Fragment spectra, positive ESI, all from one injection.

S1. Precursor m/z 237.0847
high [above 30% of base peak]: 123.0551 [C6H7N2O+ (C3H7NaO3 lost)], 237.0844 [precursor]
mid [5-30%]: 58.0654 [C3H8N+ (C6H6NNaO4 lost)], 70.0654 [C4H8N+ (C5H6NNaO4 lost)], 84.0808 [C5H10N+ (C4H4NNaO4 lost)], 116.0705 [C5H10NO2+ (C4H4NNaO2 lost)], 140.0318 [C4H7NNaO3+ (C5H7NO lost)], 220.0585 [C9H11NNaO4+ (NH3 lost)]
low [below 5%]: 72.0809 [C4H10N+ (C5H4NNaO4 lost)], 81.0446 [C4H5N2+ (C5H9NaO4 lost)], 86.0962 [C5H12N+ (C4H2NNaO4 lost)], 138.0539 [C7H8NO2+ (C2H6NNaO2 lost)], 141.0658 [C6H9N2O2+ (C3H5NaO2 lost)], 150.0550 [C8H8NO2+ (CH6NNaO2 lost)], 152.0704 [C8H10NO2+ (CH4NNaO2 lost)], 176.0705, 192.0651, 192.0878
Annotation?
Tentative composition C9H14N2NaO4+. Observed at 0.4 min.

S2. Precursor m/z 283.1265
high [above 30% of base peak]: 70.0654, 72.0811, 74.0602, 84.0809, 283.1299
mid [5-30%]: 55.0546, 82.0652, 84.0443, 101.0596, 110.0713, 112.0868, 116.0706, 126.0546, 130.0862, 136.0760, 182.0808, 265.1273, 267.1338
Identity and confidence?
Fragments with one fitting formula: 130.0862 C6H12NO2+, 116.0706 C5H10NO2+, 112.0868 C5H10N3+, 110.0713 C5H8N3+, 101.0596 C5H9O2+, 84.0809 C5H10N+, 84.0443 C4H6NO+, 82.0652 C5H8N+, 74.0602 C3H8NO+, 72.0811 C4H10N+, 70.0654 C4H8N+, 55.0546 C4H7+. Formula: undetermined. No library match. Observed at 0.4 min.

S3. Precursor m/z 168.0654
high [above 30% of base peak]: 96.0441 [C5H6NO+ (C3H4O2 lost)], 122.0598 [C7H8NO+ (CH2O2 lost)], 138.0546 [C7H8NO2+ (CH2O lost)], 140.0706 [C7H10NO2+ (CO lost)], 144.9975, 150.0543 [C8H8NO2+ (H2O lost)], 168.0654 [precursor]
mid [5-30%]: 94.0651 [C6H8N+ (C2H2O3 lost)], 97.0284 [C5H5O2+ (C3H5NO lost)], 97.0395, 98.0599 [C5H8NO+ (C3H2O2 lost)], 124.0396 [C6H6NO2+ (C2H4O lost)], 124.0757 [C7H10NO+ (CO2 lost)], 125.0706, 126.0549 [C6H8NO2+ (C2H2O lost)], 130.9815, 140.0341 [C6H6NO3+ (C2H4 lost)], 151.0389 [C8H7O3+ (NH3 lost)]
Best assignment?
Composition C8H10NO3+; not identified further. Observed at 0.4 min.

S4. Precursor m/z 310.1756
high [above 30% of base peak]: 70.0654 [C4H8N+], 84.0808 [C5H10N+], 130.0862 [C6H12NO2+ (C9H12N2O2 lost)], 213.1237 [C10H17N2O3+ (C5H7NO lost)], 310.1758 [precursor]
mid [5-30%]: 60.0559, 84.0444 [C4H6NO+], 98.0600 [C5H8NO+], 102.0914 [C5H12NO+], 116.0705 [C5H10NO2+ (C10H14N2O2 lost)], 122.0714 [C6H8N3+ (C9H16O4 lost)], 126.0547 [C6H8NO2+ (C9H16N2O2 lost)], 128.0704 [C6H10NO2+ (C9H14N2O2 lost)], 136.0755 [C8H10NO+ (C7H14N2O3 lost)], 150.0546 [C8H8NO2+ (C7H16N2O2 lost)], 182.0804 [C9H12NO3+ (C6H12N2O lost)], 195.1115, 263.1028
Annotation?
Likely Pro-Pro-Pro, O=C(O)C1CCCN1C(=O)C1CCCN1C(=O)C1CCCN1 or a close isomer (C15H23N3O4, [M+H]+). Class: Polypeptides. Observed at 0.4 min.
Chance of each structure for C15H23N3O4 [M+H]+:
Pro-Pro-Pro, O=C(O)C1CCCN1C(=O)C1CCCN1C(=O)C1CCCN1 75%
none of these 25%

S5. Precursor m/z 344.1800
high [above 30% of base peak]: 70.0653 [C4H8N+], 84.0808 [C5H10N+], 116.0708 [C5H10NO2+], 129.1020 [C6H13N2O+], 211.1074 [C10H15N2O3+ (C5H11NO3 lost)], 344.1848 [precursor]
mid [5-30%]: 72.0814 [C4H10N+], 84.0447 [C4H6NO+], 86.0964 [C5H12N+], 100.0756 [C5H10NO+], 110.0713 [C5H8N3+], 114.0922 [C6H12NO+], 130.0868 [C6H12NO2+], 182.0810 [C9H12NO3+ (C6H14N2O3 lost)], 193.0965 [C10H13N2O2+ (C5H13NO4 lost)], 227.1033 [C10H15N2O4+ (C5H11NO2 lost)], 229.1190 [C10H17N2O4+ (C5H9NO2 lost)], 231.0965 [C9H15N2O5+ (C6H11NO lost)]
What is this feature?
Ion C15H26N3O6+, likely [M+H]+ of C15H25N3O6; structure open. Observed at 0.5 min.

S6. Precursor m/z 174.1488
high [above 30% of base peak]: 128.0705, 174.1486 [precursor]
mid [5-30%]: 58.0655 [C3H8N+ (C6H12O2 lost)], 60.0559, 60.0812 [C3H10N+ (C6H10O2 lost)], 70.0655 [C4H8N+ (C5H12O2 lost)], 82.0651 [C5H8N+ (C4H12O2 lost)], 84.0807 [C5H10N+ (C4H10O2 lost)], 86.0965 [C5H12N+ (C4H8O2 lost)], 87.0440 [C4H7O2+ (C5H13N lost)], 112.0758 [C6H10NO+ (C3H10O lost)], 116.0702 [C5H10NO2+ (C4H10 lost)], 128.1069 [C7H14NO+ (C2H6O lost)], 156.1379 [C9H18NO+ (H2O lost)]
low [below 5%]: 57.0451, 59.0733, 114.0546, 132.0804
Which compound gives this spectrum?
Composition C9H20NO2+; not identified further. Observed at 0.5 min.

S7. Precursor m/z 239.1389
high [above 30% of base peak]: 58.0656 [C3H8N+ (C9H11NO3 lost)], 102.0913 [C5H12NO+ (C7H7NO2 lost)]
mid [5-30%]: 72.0811 [C4H10N+ (C8H9NO3 lost)], 84.0810 [C5H10N+ (C7H9NO3 lost)], 123.0551 [C6H7N2O+ (C6H12O2 lost)], 140.0342 [C6H6NO3+ (C6H13N lost)], 150.0549 [C8H8NO2+ (C4H11NO lost)], 194.0812 [C10H12NO3+ (C2H7N lost)], 239.1374 [precursor]
low [below 5%]: 55.0548, 70.0654, 87.0442, 101.0597 [C5H9O2+ (C7H10N2O lost)], 116.0708, 136.0756, 176.0707, 222.0769, 224.0905
Annotation?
Tentative composition C12H19N2O3+. This scan alone may not settle the call. Observed at 0.5 min.

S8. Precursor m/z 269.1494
high [above 30% of base peak]: 152.0705 [C8H10NO2+ (C5H11NO2 lost)], 269.1500 [precursor]
mid [5-30%]: 55.0548 [C4H7+], 69.0450 [C3H5N2+], 70.0654 [C4H8N+ (C9H13NO4 lost)], 84.0809 [C5H10N+ (C8H11NO4 lost)], 101.0598 [C5H9O2+ (C8H12N2O2 lost)], 110.0712, 124.0758 [C7H10NO+ (C6H11NO3 lost)], 136.0619, 156.0770, 169.0965 [C8H13N2O2+ (C5H8O2 lost)], 170.0813 [C8H12NO3+ (C5H9NO lost)]
low [below 5%]: 83.0495 [C5H7O+ (C8H14N2O3 lost)], 136.0390 [C7H6NO2+ (C6H15NO2 lost)], 136.0758 [C8H10NO+ (C5H11NO3 lost)], 140.0702 [C7H10NO2+ (C6H11NO2 lost)], 182.0814 [C9H12NO3+ (C4H9NO lost)]
Annotation?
[M+H]+ of C13H20N2O4; best candidate, uncertain: Cc1ncc(CO)c(CNC(C(=O)O)C(C)C)c1O. Observed at 0.5 min.
Chance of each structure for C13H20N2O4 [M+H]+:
Cc1ncc(CO)c(CNC(C(=O)O)C(C)C)c1O 55%
none of these 45%

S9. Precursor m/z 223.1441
high [above 30% of base peak]: 101.0597 [C5H9O2+ (C7H10N2 lost)], 123.0915 [C7H11N2+ (C5H8O2 lost)], 205.0970, 223.1433 [precursor]
mid [5-30%]: 55.0549 [C4H7+ (C8H12N2O2 lost)], 70.0656 [C4H8N+ (C8H11NO2 lost)], 82.0651 [C5H8N+ (C7H11NO2 lost)], 83.0495 [C5H7O+ (C7H12N2O lost)], 84.0812 [C5H10N+ (C7H9NO2 lost)], 85.0289 [C4H5O2+ (C8H14N2 lost)], 87.0442 [C4H7O2+ (C8H12N2 lost)], 110.0712, 121.0651 [C8H9O+ (C4H10N2O lost)], 136.0623 [C7H8N2O+•], 138.0550 [C7H8NO2+ (C5H11N lost)], 163.0393, 178.0729, 178.0871 [C10H12NO2+ (C2H7N lost)]
What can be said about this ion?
Tentative composition C12H19N2O2+. Observed at 0.5 min.

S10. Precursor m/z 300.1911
high [above 30% of base peak]: 110.0712 [C5H8N3+ (C9H18O4 lost)], 300.1911 [precursor]
mid [5-30%]: 70.0655 [C4H8N+], 84.0808 [C5H10N+], 95.0601 [C5H7N2+], 101.0597 [C5H9O2+ (C9H17N3O2 lost)], 116.0705 [C5H10NO2+ (C9H16N2O2 lost)], 152.0706 [C8H10NO2+ (C6H16N2O2 lost)], 156.0766 [C6H10N3O2+ (C8H16O2 lost)], 254.1857 [C13H24N3O2+ (CH2O2 lost)]
low [below 5%]: 72.0808 [C4H10N+], 86.0964 [C5H12N+], 112.0867 [C5H10N3+ (C9H16O4 lost)], 121.0653 [C8H9O+ (C6H17N3O3 lost)], 126.0910 [C7H12NO+ (C7H14N2O3 lost)], 130.0859 [C6H12NO2+ (C8H14N2O2 lost)], 254.1354, 255.1706 [C13H23N2O3+ (CH3NO lost)]
What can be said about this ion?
Tentative composition C14H26N3O4+. Observed at 0.5 min.

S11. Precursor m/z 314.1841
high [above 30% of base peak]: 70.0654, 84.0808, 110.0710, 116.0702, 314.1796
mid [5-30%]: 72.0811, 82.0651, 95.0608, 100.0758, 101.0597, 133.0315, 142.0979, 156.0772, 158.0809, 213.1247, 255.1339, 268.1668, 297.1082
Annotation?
Fragments with one fitting formula: 116.0702 C5H10NO2+, 110.0710 C5H8N3+, 101.0597 C5H9O2+, 100.0758 C5H10NO+, 95.0608 C5H7N2+, 84.0808 C5H10N+, 82.0651 C5H8N+, 72.0811 C4H10N+, 70.0654 C4H8N+. Formula: undetermined. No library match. Observed at 0.5 min.

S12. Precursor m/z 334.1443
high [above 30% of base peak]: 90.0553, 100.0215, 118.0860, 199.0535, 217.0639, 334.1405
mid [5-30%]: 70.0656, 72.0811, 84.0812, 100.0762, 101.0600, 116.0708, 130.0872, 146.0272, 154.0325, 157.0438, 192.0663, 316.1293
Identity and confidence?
Fragments with one fitting formula: 118.0860 C5H12NO2+, 116.0708 C5H10NO2+, 101.0600 C5H9O2+, 100.0762 C5H10NO+, 90.0553 C3H8NO2+, 84.0812 C5H10N+, 72.0811 C4H10N+, 70.0656 C4H8N+. Formula: undetermined. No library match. Observed at 0.5 min.

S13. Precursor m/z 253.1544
high [above 30% of base peak]: 253.1555 [precursor]
mid [5-30%]: 55.0549 [C4H7+ (C9H14N2O3 lost)], 70.0655 [C4H8N+ (C9H13NO3 lost)], 72.0812 [C4H10N+ (C9H11NO3 lost)], 83.0492 [C5H7O+ (C8H14N2O2 lost)], 84.0807 [C5H10N+ (C8H11NO3 lost)], 101.0598 [C5H9O2+ (C8H12N2O lost)], 110.0716, 118.0653 [C8H8N+ (C5H13NO3 lost)], 120.0810 [C8H10N+ (C5H11NO3 lost)], 137.0459, 152.0713 [C8H10NO2+ (C5H11NO lost)], 153.1019 [C8H13N2O+ (C5H8O2 lost)], 161.0714, 165.1014 [C9H13N2O+ (C4H8O2 lost)], 207.0779, 208.0613, 236.1293
What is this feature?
Tentative composition C13H21N2O3+. Observed at 0.5 min.
Chance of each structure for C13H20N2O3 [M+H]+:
NCCCCNC(Cc1ccc(O)cc1)C(=O)O 19%
none of these 81%

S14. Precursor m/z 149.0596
high [above 30% of base peak]: 79.0543 [C6H7+ (C3H2O2 lost)], 89.9398, 103.0541 [C8H7+ (CH2O2 lost)], 107.0490 [C7H7O+ (C2H2O lost)], 107.9502, 125.9608, 130.9662, 149.0596 [precursor]
mid [5-30%]: 71.9296, 72.9374, 90.9032, 91.0543 [C7H7+ (C2H2O2 lost)], 93.0699 [C7H9+ (C2O2 lost)], 121.0649 [C8H9O+ (CO lost)], 122.0193, 122.0599, 130.0285, 131.0490 [C9H7O+ (H2O lost)]
What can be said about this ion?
Ion C9H9O2+, likely [M+H]+ of C9H8O2; structure open. Observed at 0.5 min.

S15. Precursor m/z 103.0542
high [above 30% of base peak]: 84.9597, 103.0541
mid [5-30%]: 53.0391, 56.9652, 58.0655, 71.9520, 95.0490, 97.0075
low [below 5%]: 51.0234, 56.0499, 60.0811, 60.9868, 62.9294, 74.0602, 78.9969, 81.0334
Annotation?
Composition C8H7+; not identified further. Another ion of the same compound would help confirm this. Observed at 0.5 min.

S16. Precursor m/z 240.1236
high [above 30% of base peak]: 58.0656 [C3H8N+ (C9H10O4 lost)], 102.0913 [C5H12NO+ (C7H6O3 lost)], 240.1240 [precursor]
mid [5-30%]: 70.0654 [C4H8N+ (C8H10O4 lost)], 72.0812 [C4H10N+ (C8H8O4 lost)], 84.0808 [C5H10N+ (C7H8O4 lost)], 101.0600 [C5H9O2+ (C7H9NO2 lost)], 103.0950, 122.0600 [C7H8NO+ (C5H10O3 lost)], 123.0556, 140.0348 [C6H6NO3+ (C6H12O lost)], 140.0708 [C7H10NO2+ (C5H8O2 lost)], 150.0552 [C8H8NO2+ (C4H10O2 lost)], 179.1545, 194.0816 [C10H12NO3+ (C2H6O lost)], 196.1810, 222.1136, 223.1450
Which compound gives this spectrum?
Tentative composition C12H18NO4+. Observed at 0.5 min.

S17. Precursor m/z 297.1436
high [above 30% of base peak]: 192.1016 [C11H14NO2+ (C3H7NO3 lost)], 297.1448 [precursor]
mid [5-30%]: 84.0807 [C5H10N+], 86.0967 [C5H12N+], 130.0865 [C6H12NO2+ (C8H9NO3 lost)], 197.0904, 255.1353
low [below 5%]: 70.0656 [C4H8N+], 72.0810 [C4H10N+], 110.0713, 126.0548 [C6H8NO2+ (C8H13NO3 lost)], 128.0708 [C6H10NO2+ (C8H11NO3 lost)], 137.0596 [C8H9O2+ (C6H12N2O3 lost)], 151.0849, 156.0767, 193.1063, 194.1181 [C11H16NO2+ (C3H5NO3 lost)], 210.1124 [C11H16NO3+ (C3H5NO2 lost)]
Identity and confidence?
Ion C14H21N2O5+, likely [M+H]+ of C14H20N2O5; structure open. Class: Carboxylic acids and derivatives. This scan alone may not settle the call. Observed at 0.5 min.
Chance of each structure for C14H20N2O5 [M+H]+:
CC(=O)NC(CCCCn1cc(O)c(=O)cc1C)C(=O)O (in silico) 7%
CC(=O)NC(CCCCn1ccc(=O)c(O)c1C)C(=O)O (in silico) 5%
CC(=O)NC(CCCCNCC(=O)c1ccco1)C(=O)O (in silico) 4%
none of these 84%

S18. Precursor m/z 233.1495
high [above 30% of base peak]: 74.0602 [C3H8NO+ (C7H13NO3 lost)]
mid [5-30%]: 56.0500 [C3H6N+ (C7H15NO4 lost)], 86.0964 [C5H12N+ (C5H9NO4 lost)], 132.1017 [C6H14NO2+ (C4H7NO2 lost)], 187.1436 [C9H19N2O2+ (CH2O2 lost)], 233.1503 [precursor]
low [below 5%]: 58.0657, 70.0655, 72.0811, 84.0446, 84.9595, 101.0711, 132.0118, 176.9383, 215.1392
Annotation?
Ion C10H21N2O4+, likely [M+H]+ of C10H20N2O4; structure open. Class: Carboxylic acids and derivatives. Observed at 0.5 min.
Chance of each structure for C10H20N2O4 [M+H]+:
Threonylleucine, CC(C)CC(NC(=O)C(N)C(C)O)C(=O)O 30%
Thr-Ile, CCC(C)C(NC(=O)C(N)C(C)O)C(=O)O 10%
none of these 60%

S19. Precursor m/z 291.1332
high [above 30% of base peak]: 84.0807 [C5H10N+], 204.0661 [C11H10NO3+ (C4H9NO lost)], 232.0597 [C12H10NO4+ (C3H9N lost)], 291.1330 [precursor]
mid [5-30%]: 60.0810 [C3H10N+], 70.0654 [C4H8N+], 84.0169, 114.0789
What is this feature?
Ion C15H19N2O4+, likely [M+H]+ of C15H18N2O4; structure open. This scan alone may not settle the call. Observed at 0.5 min.

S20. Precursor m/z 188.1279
high [above 30% of base peak]: 188.1279 [precursor]
mid [5-30%]: 70.0657 [C4H8N+ (C5H10O3 lost)], 74.0242 [C2H4NO2+ (C7H14O lost)], 84.0811 [C5H10N+ (C4H8O3 lost)], 86.0602 [C4H8NO+ (C5H10O2 lost)], 86.0963 [C5H12N+ (C4H6O3 lost)], 88.0218, 102.0553 [C4H8NO2+ (C5H10O lost)], 116.0709 [C5H10NO2+ (C4H8O lost)], 142.0870 [C7H12NO2+ (C2H6O lost)], 146.0606, 170.1185
low [below 5%]: 84.0446 [C4H6NO+ (C5H12O2 lost)], 95.0497 [C6H7O+ (C3H11NO2 lost)], 99.0448 [C5H7O2+ (C4H11NO lost)], 132.1016 [C6H14NO2+ (C3H4O lost)], 142.1230 [C8H16NO+ (CH2O2 lost)], 143.1184
Which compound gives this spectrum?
Ion C9H18NO3+, likely [M+H]+ of C9H17NO3; structure open. Observed at 0.6 min.

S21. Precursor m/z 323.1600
high [above 30% of base peak]: 60.0561, 102.0912 [C5H12NO+], 127.0864 [C6H11N2O+ (C10H12O4 lost)], 323.1609 [precursor]
mid [5-30%]: 53.9445, 64.9194, 70.0656 [C4H8N+], 84.0810 [C5H10N+], 130.0863 [C6H12NO2+ (C10H11NO3 lost)], 146.0605 [C9H8NO+ (C7H15NO4 lost)], 264.1347 [C15H20O4+•], 280.1551 [C15H22NO4+ (HNCO lost)]
low [below 5%]: 79.1109
Annotation?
Tentative composition C16H23N2O5+. Another ion of the same compound would help confirm this. Observed at 0.6 min.

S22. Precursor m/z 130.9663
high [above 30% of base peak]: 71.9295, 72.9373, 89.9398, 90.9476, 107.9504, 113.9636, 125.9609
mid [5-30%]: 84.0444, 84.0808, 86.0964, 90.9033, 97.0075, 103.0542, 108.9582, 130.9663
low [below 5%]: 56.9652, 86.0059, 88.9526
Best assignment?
Reads as inorganic or metal-containing ion. Observed at 0.6 min.

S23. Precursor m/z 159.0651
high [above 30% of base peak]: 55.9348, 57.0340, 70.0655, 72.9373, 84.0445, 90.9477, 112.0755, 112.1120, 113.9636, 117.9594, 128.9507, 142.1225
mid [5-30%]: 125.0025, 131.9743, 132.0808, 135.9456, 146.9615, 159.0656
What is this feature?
Fragments with one fitting formula: 84.0445 C4H6NO+, 57.0340 C3H5O+. Formula: undetermined. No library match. Observed at 0.6 min.

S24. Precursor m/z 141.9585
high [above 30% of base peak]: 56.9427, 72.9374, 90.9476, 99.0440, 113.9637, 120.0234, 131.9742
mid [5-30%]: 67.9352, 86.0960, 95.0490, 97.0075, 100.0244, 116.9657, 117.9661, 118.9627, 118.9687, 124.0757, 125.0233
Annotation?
Reads as inorganic or metal-containing ion. Observed at 0.6 min.

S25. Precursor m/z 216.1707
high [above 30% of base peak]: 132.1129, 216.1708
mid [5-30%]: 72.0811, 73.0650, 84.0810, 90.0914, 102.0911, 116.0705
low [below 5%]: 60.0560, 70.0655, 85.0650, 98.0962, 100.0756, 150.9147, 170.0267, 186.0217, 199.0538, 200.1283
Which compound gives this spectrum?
Fragments with one fitting formula: 132.1129 C5H14N3O+, 116.0705 C5H10NO2+, 102.0911 C5H12NO+, 100.0756 C5H10NO+, 98.0962 C6H12N+, 90.0914 C4H12NO+, 85.0650 C5H9O+, 84.0810 C5H10N+, 73.0650 C4H9O+, 72.0811 C4H10N+, 70.0655 C4H8N+. Tentative formulas, best first: C10H22N3O2+ 0.39. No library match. Observed at 0.6 min.

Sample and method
Organism: Mus musculus
Acquired on: Q Exactive
Preparation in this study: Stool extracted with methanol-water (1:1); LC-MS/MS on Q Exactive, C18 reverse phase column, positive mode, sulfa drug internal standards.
Latitude and longitude as deposited: 42.06 N, 87.67 W
Material: stool
Time: surgery
Treatment: MV
Extract: methanol-water (1:1)
Method: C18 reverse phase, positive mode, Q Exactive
Strain: C57BL/6N
Sleep: sleep deprivation
Dataset: ONR Primary - Stool
